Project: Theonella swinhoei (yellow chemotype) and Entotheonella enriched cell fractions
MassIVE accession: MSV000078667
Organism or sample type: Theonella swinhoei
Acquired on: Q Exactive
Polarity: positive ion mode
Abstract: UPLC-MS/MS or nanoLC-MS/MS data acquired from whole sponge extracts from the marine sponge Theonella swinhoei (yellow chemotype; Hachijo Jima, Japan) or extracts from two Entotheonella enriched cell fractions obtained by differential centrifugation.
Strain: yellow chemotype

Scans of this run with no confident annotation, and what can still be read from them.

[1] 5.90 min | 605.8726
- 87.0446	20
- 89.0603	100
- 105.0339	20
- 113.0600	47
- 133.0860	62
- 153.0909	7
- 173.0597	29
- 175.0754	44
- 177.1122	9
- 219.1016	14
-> By mass alone: 89.0603 C4H9O2+, 87.0446 C4H7O2+. No formula scored well. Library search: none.

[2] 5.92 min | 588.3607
- 87.0446	9 [C4H7O2+]
- 89.0603	56 [C4H9O2+]
- 105.0338	4
- 113.0600	100 [C6H9O2+]
- 114.0633	12
- 133.0860	29
- 139.0753	18 [C8H11O2+]
- 157.0859	4
- 177.1121	4 [C8H17O4+]
- 285.0092	8 [C7H9O12+]
-> Ion C26H54NO13+, likely [M+NH4]+ of C26H50O13; structure open.
Candidates for C26H50O13 [M+NH4]+, with the chance of each: C=C(C)C(=O)OCCOCCOCCOCCOCCOCCOCCOCCOCCOCCOCCO 0.59; not listed 0.41

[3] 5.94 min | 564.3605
- 73.0291	13 [C3H5O2+]
- 87.0447	16 [C4H7O2+]
- 89.0603	100 [C4H9O2+]
- 105.0339	15 [C7H5O+]
- 113.0601	57 [C6H9O2+]
- 133.0861	37
- 175.0755	25 [C11H11O2+]
- 195.1018	6 [C11H15O3+]
- 219.1016	7 [C13H15O3+]
- 239.1276	20 [C13H19O4+]
-> Tentatively dodecaethylene glycol, OCCOCCOCCOCCOCCOCCOCCOCCOCCOCCOCCOCCO or a related isomer (C24H50O13, [M+NH4]+).
Candidates for C24H50O13 [M+NH4]+, with the chance of each: dodecaethylene glycol, OCCOCCOCCOCCOCCOCCOCCOCCOCCOCCOCCOCCO 0.21; not listed 0.79

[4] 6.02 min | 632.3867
- 89.0603	39 [C4H9O2+]
- 105.0339	3
- 113.0600	100 [C6H9O2+]
- 114.0633	9
- 133.0859	22
- 139.0753	31 [C8H11O2+]
- 140.0788	3
- 157.0858	4
- 175.0754	4 [C11H11O2+]
-> Ion C28H58NO14+, likely [M+NH4]+ of C28H54O14; structure open.
Candidates for C28H54O14 [M+NH4]+, with the chance of each: C=C(C)C(=O)OCCOCCOCCOCCOCCOCCOCCOCCOCCOCCOCCOCCO 0.58; not listed 0.42

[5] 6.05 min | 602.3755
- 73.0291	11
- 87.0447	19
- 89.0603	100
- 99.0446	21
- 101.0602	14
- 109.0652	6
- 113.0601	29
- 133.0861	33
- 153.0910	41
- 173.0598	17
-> By mass alone: 89.0603 C4H9O2+, 87.0447 C4H7O2+, 73.0291 C3H5O2+. No formula scored well. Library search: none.

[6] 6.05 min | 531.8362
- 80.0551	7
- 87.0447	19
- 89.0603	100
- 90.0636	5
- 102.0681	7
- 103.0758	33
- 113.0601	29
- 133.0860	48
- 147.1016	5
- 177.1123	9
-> By mass alone: 89.0603 C4H9O2+, 87.0447 C4H7O2+. No formula scored well. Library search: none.

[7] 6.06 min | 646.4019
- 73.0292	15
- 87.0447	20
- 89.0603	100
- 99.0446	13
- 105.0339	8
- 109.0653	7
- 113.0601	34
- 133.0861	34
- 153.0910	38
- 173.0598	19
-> By mass alone: 89.0603 C4H9O2+, 87.0447 C4H7O2+, 73.0292 C3H5O2+. No formula scored well. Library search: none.

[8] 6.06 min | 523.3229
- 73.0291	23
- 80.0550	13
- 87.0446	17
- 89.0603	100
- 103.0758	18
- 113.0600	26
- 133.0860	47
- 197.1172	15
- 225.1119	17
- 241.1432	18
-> By mass alone: 89.0603 C4H9O2+, 87.0446 C4H7O2+, 73.0291 C3H5O2+. Formula candidates: C29H47O8+, score 0.15; C27H48NaO8+, score 0.09. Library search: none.

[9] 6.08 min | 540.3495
- 87.0447	16 [C4H7O2+]
- 89.0603	100
- 103.0759	8 [C5H11O2+]
- 113.0601	28 [C6H9O2+]
- 133.0861	44
- 153.0910	26 [C9H13O2+]
- 179.1066	10 [C11H15O2+]
- 197.1173	26 [C11H17O3+]
- 239.1277	14 [C13H19O4+]
- 241.1433	29 [C13H21O4+]
-> Best ion formula, uncertain: C29H50NO8+. The call may need more than this one scan.

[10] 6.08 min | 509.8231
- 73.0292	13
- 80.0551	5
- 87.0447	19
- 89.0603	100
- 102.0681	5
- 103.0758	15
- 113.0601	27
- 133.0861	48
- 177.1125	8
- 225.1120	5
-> By mass alone: 89.0603 C4H9O2+, 87.0447 C4H7O2+, 73.0292 C3H5O2+. No formula scored well. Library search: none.

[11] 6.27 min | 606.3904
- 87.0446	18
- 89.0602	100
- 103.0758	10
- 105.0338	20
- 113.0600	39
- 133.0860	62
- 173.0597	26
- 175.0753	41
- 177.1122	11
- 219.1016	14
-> By mass alone: 89.0602 C4H9O2+, 87.0446 C4H7O2+. No formula scored well. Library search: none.

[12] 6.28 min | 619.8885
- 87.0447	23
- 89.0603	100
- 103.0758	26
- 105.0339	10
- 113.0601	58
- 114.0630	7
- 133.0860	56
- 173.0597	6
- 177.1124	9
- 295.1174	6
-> By mass alone: 89.0603 C4H9O2+, 87.0447 C4H7O2+. No formula scored well. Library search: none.

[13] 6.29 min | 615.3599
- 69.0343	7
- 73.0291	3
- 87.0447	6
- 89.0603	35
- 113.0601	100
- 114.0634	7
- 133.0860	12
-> By mass alone: 89.0603 C4H9O2+, 87.0447 C4H7O2+. Formula candidates: C28H55O14+, score 0.21. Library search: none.

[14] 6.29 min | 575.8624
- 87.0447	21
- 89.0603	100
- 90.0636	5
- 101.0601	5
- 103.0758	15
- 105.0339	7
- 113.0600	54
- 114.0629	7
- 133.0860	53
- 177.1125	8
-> By mass alone: 89.0603 C4H9O2+, 87.0447 C4H7O2+. No formula scored well. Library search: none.

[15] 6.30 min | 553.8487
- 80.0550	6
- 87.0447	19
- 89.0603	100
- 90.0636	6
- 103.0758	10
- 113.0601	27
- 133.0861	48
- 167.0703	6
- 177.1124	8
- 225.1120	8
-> By mass alone: 89.0603 C4H9O2+, 87.0447 C4H7O2+. No formula scored well. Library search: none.

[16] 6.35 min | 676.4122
- 69.0342	7 [C4H5O+]
- 87.0446	5 [C4H7O2+]
- 89.0603	35 [C4H9O2+]
- 105.0340	3
- 113.0600	100 [C6H9O2+]
- 114.0634	7
- 133.0860	11
-> Ion C30H62NO15+, likely [M+NH4]+ of C30H58O15; structure open.
Candidates for C30H58O15 [M+NH4]+, with the chance of each: C=C(C)C(=O)OCCOCCOCCOCCOCCOCCOCCOCCOCCOCCOCCOCCOCCO 0.60; not listed 0.40

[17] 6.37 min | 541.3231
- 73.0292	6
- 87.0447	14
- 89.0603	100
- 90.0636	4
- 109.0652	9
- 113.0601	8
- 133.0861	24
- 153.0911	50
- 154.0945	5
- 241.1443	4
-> Formula candidates: C25H49O12+, score 0.61. Top candidate: [M+H]+ of C25H48O12. Assuming C25H49O12+: assigned ions: 241.1443 C13H21O4+, 153.0911 C9H13O2+, 113.0601 C6H9O2+, 109.0652 C7H9O+, 89.0603 C4H9O2+, 87.0447 C4H7O2+, 73.0292 C3H5O2+. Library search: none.

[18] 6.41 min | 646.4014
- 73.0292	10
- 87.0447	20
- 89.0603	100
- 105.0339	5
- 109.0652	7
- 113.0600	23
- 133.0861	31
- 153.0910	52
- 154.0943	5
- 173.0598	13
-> By mass alone: 89.0603 C4H9O2+, 87.0447 C4H7O2+, 73.0292 C3H5O2+. No formula scored well. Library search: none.

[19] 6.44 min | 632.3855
- 69.0342	7 [C4H5O+]
- 87.0447	5 [C4H7O2+]
- 89.0603	37 [C4H9O2+]
- 113.0601	100 [C6H9O2+]
- 114.0634	7
- 133.0861	12
-> Ion C28H58NO14+, likely [M+NH4]+ of C28H54O14; structure open.
Candidates for C28H54O14 [M+NH4]+, with the chance of each: C=C(C)C(=O)OCCOCCOCCOCCOCCOCCOCCOCCOCCOCCOCCOCCO 0.59; not listed 0.41

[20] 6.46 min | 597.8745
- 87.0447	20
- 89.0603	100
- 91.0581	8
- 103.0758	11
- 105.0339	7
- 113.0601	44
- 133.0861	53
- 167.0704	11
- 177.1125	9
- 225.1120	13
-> By mass alone: 89.0603 C4H9O2+, 87.0447 C4H7O2+. No formula scored well. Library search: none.

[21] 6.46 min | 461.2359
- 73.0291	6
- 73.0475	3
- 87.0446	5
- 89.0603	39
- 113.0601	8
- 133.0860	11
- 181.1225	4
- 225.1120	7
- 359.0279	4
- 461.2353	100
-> By mass alone: 89.0603 C4H9O2+, 87.0446 C4H7O2+, 73.0291 C3H5O2+. No formula scored well. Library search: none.

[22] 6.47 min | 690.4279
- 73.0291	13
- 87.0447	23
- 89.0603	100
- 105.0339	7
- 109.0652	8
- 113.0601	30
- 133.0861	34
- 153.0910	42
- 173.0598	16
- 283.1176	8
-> By mass alone: 89.0603 C4H9O2+, 87.0447 C4H7O2+, 73.0291 C3H5O2+. No formula scored well. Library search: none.

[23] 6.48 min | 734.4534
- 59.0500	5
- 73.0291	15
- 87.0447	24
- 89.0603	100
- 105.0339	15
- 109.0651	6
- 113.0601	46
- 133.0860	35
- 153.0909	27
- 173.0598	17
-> By mass alone: 89.0603 C4H9O2+, 87.0447 C4H7O2+, 73.0291 C3H5O2+, 59.0500 C3H7O+. No formula scored well. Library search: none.

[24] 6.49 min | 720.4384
- 69.0342	8 [C4H5O+]
- 73.0292	5 [C3H5O2+]
- 87.0446	8 [C4H7O2+]
- 89.0603	44 [C4H9O2+]
- 105.0339	6 [C7H5O+]
- 113.0600	100 [C6H9O2+]
- 114.0634	7
- 133.0860	14
- 173.0595	4
-> [M+NH4]+ of C32H62O16; best candidate, uncertain: C=C(C)C(=O)OCCOCCOCCOCCOCCOCCOCCOCCOCCOCCOCCOCCOCCOCCO.
Candidates for C32H62O16 [M+NH4]+, with the chance of each: C=C(C)C(=O)OCCOCCOCCOCCOCCOCCOCCOCCOCCOCCOCCOCCOCCOCCO 0.52; not listed 0.48

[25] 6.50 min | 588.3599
- 69.0342	6 [C4H5O+]
- 73.0292	3
- 87.0447	5 [C4H7O2+]
- 89.0603	39 [C4H9O2+]
- 113.0600	100 [C6H9O2+]
- 114.0634	7
- 133.0860	11
-> Ion C26H54NO13+, likely [M+NH4]+ of C26H50O13; structure open.
Candidates for C26H50O13 [M+NH4]+, with the chance of each: C=C(C)C(=O)OCCOCCOCCOCCOCCOCCOCCOCCOCCOCCOCCO 0.60; not listed 0.40

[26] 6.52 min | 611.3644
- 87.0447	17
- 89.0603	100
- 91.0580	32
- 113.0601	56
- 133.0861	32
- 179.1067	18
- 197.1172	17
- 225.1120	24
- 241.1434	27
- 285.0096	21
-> By mass alone: 89.0603 C4H9O2+, 87.0447 C4H7O2+. No formula scored well. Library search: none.

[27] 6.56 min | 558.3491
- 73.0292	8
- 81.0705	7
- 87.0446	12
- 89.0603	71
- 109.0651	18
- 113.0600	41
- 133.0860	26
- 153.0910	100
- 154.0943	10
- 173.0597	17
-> By mass alone: 89.0603 C4H9O2+, 87.0446 C4H7O2+, 81.0705 C6H9+, 73.0292 C3H5O2+. Formula candidates: C25H52NO12+, score 0.08. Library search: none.

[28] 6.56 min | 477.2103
- 73.0291	16 [C3H5O2+]
- 87.0447	14 [C4H7O2+]
- 89.0603	100 [C4H9O2+]
- 113.0600	38 [C6H9O2+]
- 133.0860	34
- 179.1066	17
- 197.1172	20
- 239.1276	19
- 241.1435	21
- 477.2140	12 [precursor]
-> Best ion formula, uncertain: C20H38NaO9S+. The call may need more than this one scan.

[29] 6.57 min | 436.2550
- 73.0291	14 [C3H5O2+]
- 89.0602	52 [C4H9O2+]
- 109.1015	16 [C8H13+]
- 113.0600	33 [C6H9O2+]
- 127.1119	40 [C8H15O+]
- 133.0860	20
- 163.0752	16 [C10H11O2+]
- 181.0859	20 [C10H13O3+]
- 225.1119	100 [C12H17O4+]
- 226.1151	15
-> Ion C20H38NO9+, likely [M+NH4]+ of C20H34O9; structure open.

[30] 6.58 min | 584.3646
- 87.0447	18 [C4H7O2+]
- 89.0603	100 [C4H9O2+]
- 113.0601	55 [C6H9O2+]
- 133.0861	33
- 151.1118	14 [C10H15O+]
- 153.0910	30 [C9H13O2+]
- 179.1067	25 [C11H15O2+]
- 197.1173	42 [C11H17O3+]
- 239.1276	24 [C13H19O4+]
- 241.1433	46 [C13H21O4+]
-> Best ion formula, uncertain: C27H54NO12+.

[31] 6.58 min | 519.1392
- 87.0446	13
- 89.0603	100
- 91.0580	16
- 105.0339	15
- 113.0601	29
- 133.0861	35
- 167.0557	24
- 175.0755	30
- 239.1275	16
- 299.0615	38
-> Likely metal adduct ion.

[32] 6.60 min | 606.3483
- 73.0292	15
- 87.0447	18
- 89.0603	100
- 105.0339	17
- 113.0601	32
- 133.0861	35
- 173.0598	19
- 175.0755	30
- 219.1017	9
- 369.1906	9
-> By mass alone: 89.0603 C4H9O2+, 87.0447 C4H7O2+, 73.0292 C3H5O2+. Formula candidates: C29H52NO12+, score 0.12. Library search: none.

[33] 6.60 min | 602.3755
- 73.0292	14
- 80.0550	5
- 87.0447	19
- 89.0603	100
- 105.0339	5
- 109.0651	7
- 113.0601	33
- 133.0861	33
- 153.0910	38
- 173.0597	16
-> By mass alone: 89.0603 C4H9O2+, 87.0447 C4H7O2+, 73.0292 C3H5O2+. No formula scored well. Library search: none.

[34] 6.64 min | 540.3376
- 73.0291	24 [C3H5O2+]
- 87.0447	18 [C4H7O2+]
- 89.0603	100 [C4H9O2+]
- 113.0600	97 [C6H9O2+]
- 133.0860	34
- 153.0910	46 [C9H13O2+]
- 179.1067	30 [C11H15O2+]
- 197.1173	54 [C11H17O3+]
- 239.1277	27 [C13H19O4+]
- 241.1433	51 [C13H21O4+]
-> Best ion formula, uncertain: C25H50NO11+.
